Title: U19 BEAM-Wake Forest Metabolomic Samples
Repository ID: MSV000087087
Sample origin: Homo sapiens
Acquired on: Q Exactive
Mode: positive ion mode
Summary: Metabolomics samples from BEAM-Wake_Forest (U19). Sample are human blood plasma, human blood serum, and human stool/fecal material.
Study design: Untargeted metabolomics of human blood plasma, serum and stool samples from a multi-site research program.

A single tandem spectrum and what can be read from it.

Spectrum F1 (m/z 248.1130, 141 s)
69.0701, 11 [C5H9+ (loss of C5H9NO6)]
86.0965, 100 [C5H12N+ (loss of C5H6O6)]
98.0235, 7 [C4H4NO2+ (loss of C6H14O4)]
101.9958, 7
116.0345, 22 [C4H6NO3+ (loss of C6H12O3)]
116.0710, 8 [C5H10NO2+ (loss of C5H8O4)]
124.0873, 77
125.0906, 9
130.0506, 8 [C5H8NO3+ (loss of C5H10O3)]
156.1016, 13 [C8H14NO2+ (loss of C2H4O4)]
166.0863, 22 [C9H12NO2+ (loss of CH6O4)]
184.0971, 63 [C9H14NO3+ (loss of CH2O2 + H2O)]
188.0718, 10
202.1079, 76 [C9H16NO4+ (loss of CH2O2)]
203.1111, 7
203.9388, 9
226.9544, 9
234.9171, 10
ID: Likely formula C10H17NO6 ([M+H]+, ion C10H18NO6+). Class: Carboxylic acids and derivatives. Estimated probability 0.89.
